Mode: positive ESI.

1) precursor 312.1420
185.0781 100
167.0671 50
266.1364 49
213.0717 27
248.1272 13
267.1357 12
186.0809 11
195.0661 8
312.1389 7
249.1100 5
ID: Mass differences fit CH2O2 to 266.1364, CH2O2 + H2O to 248.1272. Tentative formulas, best first: C13H23NNaO6+ (85% of fragment height). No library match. Retention 5.1 min.

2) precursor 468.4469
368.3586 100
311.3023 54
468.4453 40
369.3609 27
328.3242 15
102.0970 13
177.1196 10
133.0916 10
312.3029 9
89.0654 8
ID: Tentative composition C29H58NO3+. This spectrum alone may not be enough to confirm it. Much of the strong signal is not assigned to this ion. Retention 6.3 min.

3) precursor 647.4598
647.4636 100 precursor
347.1832 14 C27H23+
441.2953 14
291.1196 10 C23H15+
147.1231 5
292.1174 4
ID: [M+H]+ of C42H63O3P; a weak lead is Irgafos 168, CC(C)(C)c1ccc(OP(Oc2ccc(C(C)(C)C)cc2C(C)(C)C)Oc2ccc(C(C)(C)C)cc2C(C)(C)C)c(C(C)(C)C)c1 or something close to it. Likely class: Benzene and substituted derivatives. Retention 7.2 min.
Structure candidates for C42H63O3P [M+H]+, most likely first: 37% Irgafos 168, CC(C)(C)c1ccc(OP(Oc2ccc(C(C)(C)C)cc2C(C)(C)C)Oc2ccc(C(C)(C)C)cc2C(C)(C)C)c(C(C)(C)C)c1; 7% tris(2,6-ditert-butylphenyl) phosphite, CC(C)(C)c1cccc(C(C)(C)C)c1OP(Oc1c(C(C)(C)C)cccc1C(C)(C)C)Oc1c(C(C)(C)C)cccc1C(C)(C)C; 4% tris(2,5-ditert-butylphenyl) phosphite, CC(C)(C)c1ccc(C(C)(C)C)c(OP(Oc2cc(C(C)(C)C)ccc2C(C)(C)C)Oc2cc(C(C)(C)C)ccc2C(C)(C)C)c1; 3% tris(3,5-ditert-butylphenyl) phosphite, CC(C)(C)c1cc(OP(Oc2cc(C(C)(C)C)cc(C(C)(C)C)c2)Oc2cc(C(C)(C)C)cc(C(C)(C)C)c2)cc(C(C)(C)C)c1; 49% something else

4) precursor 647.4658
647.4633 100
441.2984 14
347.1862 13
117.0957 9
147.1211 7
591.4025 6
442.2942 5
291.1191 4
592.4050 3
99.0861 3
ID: Tentative composition C42H64O3P+. This scan alone may not settle the call. Retention 7.2 min.

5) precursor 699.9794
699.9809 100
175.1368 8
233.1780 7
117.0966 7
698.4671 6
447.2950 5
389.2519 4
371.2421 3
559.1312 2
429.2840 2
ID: Formula: undetermined. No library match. Retention 7.5 min.

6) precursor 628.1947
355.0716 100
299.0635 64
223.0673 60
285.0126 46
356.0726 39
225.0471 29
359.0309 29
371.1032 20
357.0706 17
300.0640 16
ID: Reads as siloxane background ion. Retention 7.7 min.

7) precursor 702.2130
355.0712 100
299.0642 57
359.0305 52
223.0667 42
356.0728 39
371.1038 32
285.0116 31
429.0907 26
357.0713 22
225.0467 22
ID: Reads as siloxane background ion. Retention 8.1 min.

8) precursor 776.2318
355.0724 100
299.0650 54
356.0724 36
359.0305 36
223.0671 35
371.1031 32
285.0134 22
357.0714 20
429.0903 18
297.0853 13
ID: Reads as siloxane background ion. Retention 8.5 min.

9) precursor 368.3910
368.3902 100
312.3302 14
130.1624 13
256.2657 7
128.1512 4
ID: Composition C24H50NO+; not identified further. This scan alone may not settle the call. Retention 8.9 min.

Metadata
Organism or sample type: Staphylococcus aureus
Mass spectrometer: maXis
Preparation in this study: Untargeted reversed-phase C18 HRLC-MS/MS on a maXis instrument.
Method: RP-C18 untargeted LC-MS/MS, maXis
Medium: RPMI
Title: UCSD U01 iARM Set01 COM01 RPMI Metabolomics Untargeted RP-C18
Keywords: UCSD U01
